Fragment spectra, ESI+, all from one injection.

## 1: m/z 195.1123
55.0165   48 <C3H3O+>
56.9310   52
67.0412   70
68.0500   260 <C4H6N+>
69.0588   99
70.0643   999 <C4H8N+>
71.0671   157
80.0523   82
97.0748   117 <C5H9N2+>
98.0620   92
ID: Likely O=C1C2CCCN2C(=O)C2CCCN12 or a close isomer (C10H14N2O2, [M+H]+). Observed at 56 s.
Ranked candidates for C10H14N2O2 [M+H]+: 0.71 O=C1C2CCCN2C(=O)C2CCCN12; 0.05 C=CCC1NC(=O)C2CCCN2C1=O; 0.24 other

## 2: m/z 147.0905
50.0141   94
51.0225   999 <C4H3+>
52.0261   149
53.0246   144
65.0383   310 <C5H5+>
75.0225   75
77.0375   583 <C6H5+ phenyl>
78.0422   112
104.0483   169 <C7H6N+>
105.0484   73
ID: Likely Dimethylbenzimidazole, Cc1cc2nc[nH]c2cc1C (C9H10N2, [M+H]+). Observed at 59 s.
Ranked candidates for C9H10N2 [M+H]+: 0.72 Dimethylbenzimidazole, Cc1cc2nc[nH]c2cc1C; 0.28 other

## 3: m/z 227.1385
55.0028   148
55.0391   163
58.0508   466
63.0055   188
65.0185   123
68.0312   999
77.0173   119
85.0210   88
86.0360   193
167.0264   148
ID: Ion formula C11H19N2O3+; adduct and structure open. This scan alone may not settle the call. Much of the strong signal is not assigned to this ion. Observed at 59 s.

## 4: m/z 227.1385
53.0356   383
58.0644   122 <C3H8N+>
68.0484   999 <C4H6N+>
86.0607   244 <C4H8NO+>
91.0536   136 <C7H7+>
94.0644   131 <C6H8N+>
115.0591   218
139.0514   164 <C6H7N2O2+>
166.0634   144
167.0714   125 <C9H11O3+>
ID: [M+H]+ of C11H18N2O3; a weak lead is cyclo(L-Leu-L-4-Hyp), CC(C)CC1NC(=O)C2CC(O)CN2C1=O or something close to it. Likely class: Carboxylic acids and derivatives. This scan alone may not settle the call. Observed at 59 s.
Ranked candidates for C11H18N2O3 [M+H]+: 0.21 cyclo(L-Leu-L-4-Hyp), CC(C)CC1NC(=O)C2CC(O)CN2C1=O; 0.05 CC(C)CC1NC(=O)C2C(O)CCN2C1=O; 0.04 CCC(C)C1NC(=O)C2CC(O)CN2C1=O; 0.04 CCC(C)C1NC(=O)C2C(O)CCN2C1=O; 0.66 other

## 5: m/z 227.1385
58.0641   320 <C3H8N+>
60.9878   78
68.0490   999 <C4H6N+>
69.0512   175
72.0402   81
77.0365   72
86.0605   102 <C4H8NO+>
101.0343   104 <C3H5N2O2+>
140.0529   87
165.0444   81
ID: Likely formula C11H18N2O3 ([M+H]+, ion C11H19N2O3+). Likely class: Carboxylic acids and derivatives. This scan alone may not settle the call. Observed at 57 s.
Ranked candidates for C11H18N2O3 [M+H]+: 0.07 cyclo(L-Leu-L-4-Hyp), CC(C)CC1NC(=O)C2CC(O)CN2C1=O; 0.03 CC(C)CC1NC(=O)C2C(O)CCN2C1=O; 0.90 other

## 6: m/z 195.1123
51.0231   84 <C4H3+>
53.0393   285 <C4H5+>
55.0176   167 <C3H3O+>
55.9353   122
58.0504   48
68.0454   83
70.0648   999 <C4H8N+>
ID: Likely O=C1C2CCCN2C(=O)C2CCCN12 or a close isomer (C10H14N2O2, [M+H]+). Observed at 57 s.
Ranked candidates for C10H14N2O2 [M+H]+: 0.71 O=C1C2CCCN2C(=O)C2CCCN12; 0.05 C=CCC1NC(=O)C2CCCN2C1=O; 0.24 other

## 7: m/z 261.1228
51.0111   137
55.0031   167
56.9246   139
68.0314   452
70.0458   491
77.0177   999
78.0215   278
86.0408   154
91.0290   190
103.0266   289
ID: Ion formula C14H17N2O3+; adduct and structure open. This scan alone may not settle the call. Much of the strong signal is not assigned to this ion. Observed at 59 s.

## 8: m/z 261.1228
51.0216   134 <C4H3+>
58.0649   248 <C3H8N+>
68.0479   988 <C4H6N+>
70.0646   483 <C4H8N+>
71.0696   139
77.0377   999 <C6H5+>
86.0586   421 <C4H8NO+>
91.0524   169 <C7H7+>
103.0528   148 <C8H7+>
107.0472   282 <C7H7O+>
ID: [M+H]+ of C14H16N2O3; a weak lead is cyclo(tyrosyl-prolyl), O=C1NC(Cc2ccc(O)cc2)C(=O)N2CCCC12 or something close to it. Likely class: Carboxylic acids and derivatives. Observed at 58 s.
Ranked candidates for C14H16N2O3 [M+H]+: 0.63 cyclo(tyrosyl-prolyl), O=C1NC(Cc2ccc(O)cc2)C(=O)N2CCCC12; 0.03 O=C1C2CCCN2C(=O)C(Cc2ccccc2)N1O (in silico); 0.34 other

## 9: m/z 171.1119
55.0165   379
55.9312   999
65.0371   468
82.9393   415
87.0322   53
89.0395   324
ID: Tentative composition C8H15N2O2+. Much of the strong signal is not assigned to this ion. Observed at 58 s.

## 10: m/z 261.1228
57.0209   133
58.0648   385 <C3H8N+>
65.0373   117 <C5H5+>
68.0497   853 <C4H6N+>
69.0551   182
70.0639   505 <C4H8N+>
77.0372   999 <C6H5+>
79.0530   243 <C6H7+>
91.0535   358 <C7H7+>
107.0474   464 <C7H7O+>
ID: [M+H]+ of C14H16N2O3; a weak lead is cyclo(tyrosyl-prolyl), O=C1NC(Cc2ccc(O)cc2)C(=O)N2CCCC12 or something close to it. Observed at 59 s.
Ranked candidates for C14H16N2O3 [M+H]+: 0.63 cyclo(tyrosyl-prolyl), O=C1NC(Cc2ccc(O)cc2)C(=O)N2CCCC12; 0.03 O=C1C2CCCN2C(=O)C(Cc2ccccc2)N1O (in silico); 0.34 other

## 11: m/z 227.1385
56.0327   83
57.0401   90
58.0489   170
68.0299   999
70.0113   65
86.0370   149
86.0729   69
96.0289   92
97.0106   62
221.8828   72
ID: Tentative composition C11H19N2O3+. This scan alone may not settle the call. Much of the strong signal is not assigned to this ion. Observed at 60 s.

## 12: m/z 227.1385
53.0369   61 <C4H5+>
55.0195   106
57.9404   108
58.0649   195 <C3H8N+>
68.0483   999 <C4H6N+>
69.0425   122
69.0527   131
77.0367   73 <C6H5+>
86.0575   70
139.0512   139 <C6H7N2O2+>
ID: [M+H]+ of C11H18N2O3; a weak lead is cyclo(L-Leu-L-4-Hyp), CC(C)CC1NC(=O)C2CC(O)CN2C1=O or something close to it. Likely class: Carboxylic acids and derivatives. Observed at 58 s.
Ranked candidates for C11H18N2O3 [M+H]+: 0.22 cyclo(L-Leu-L-4-Hyp), CC(C)CC1NC(=O)C2CC(O)CN2C1=O; 0.06 CC(C)CC1NC(=O)C2C(O)CCN2C1=O; 0.04 CCC(C)C1NC(=O)C2CC(O)CN2C1=O; 0.04 CCC(C)C1NC(=O)C2C(O)CCN2C1=O; 0.64 other

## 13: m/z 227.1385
55.0138   102
56.0372   125
58.0651   211 <C3H8N+>
68.0480   999 <C4H6N+>
70.0632   106
80.0475   158
84.0799   98 <C5H10N+>
97.0399   76 <C4H5N2O+>
115.0540   127 <C9H7+>
127.0537   107 <C10H7+>
ID: Likely formula C11H18N2O3 ([M+H]+, ion C11H19N2O3+). Likely class: Carboxylic acids and derivatives. Observed at 58 s.

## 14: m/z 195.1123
53.0371   259 <C4H5+>
54.0350   461 <C3H4N+>
55.0148   463
56.0114   476 <C2H2NO+>
65.0239   246
65.0365   172
68.0493   144 <C4H6N+>
70.0640   999 <C4H8N+>
71.0662   186
82.0615   254
ID: Tentative composition C10H15N2O2+. Observed at 58 s.
Ranked candidates for C10H14N2O2 [M+H]+: 0.17 O=C1C2CCCN2C(=O)C2CCCN12; 0.06 3-(piperidin-1-ylmethylidene)pyrrolidine-2,4-dione, O=C1CNC(=O)C1=CN1CCCCC1; 0.77 other

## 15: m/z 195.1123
53.0397   169 <C4H5+>
60.9873   146
65.0397   31
65.9612   107
68.0488   425 <C4H6N+>
69.0578   70
70.0652   999 <C4H8N+>
71.0675   304
81.0420   53
99.0594   49
ID: Likely O=C1C2CCCN2C(=O)C2CCCN12 or a close isomer (C10H14N2O2, [M+H]+). Observed at 56 s.
Ranked candidates for C10H14N2O2 [M+H]+: 0.72 O=C1C2CCCN2C(=O)C2CCCN12; 0.05 C=CCC1NC(=O)C2CCCN2C1=O; 0.23 other

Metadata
Sample origin: Antarctic bacteria
Mass spectrometer: Agilent QTOF
Study design: Antarctic bacterial strains were grown in several culture media and exposed to elicitors (sodium nitroprusside, lipopolysaccharide, coculture) to activate silent secondary metabolite production. Ethyl acetate extracts were profiled by LC-QTOF-MS/MS and molecular networking, with uninoculated media as controls.
Dataset: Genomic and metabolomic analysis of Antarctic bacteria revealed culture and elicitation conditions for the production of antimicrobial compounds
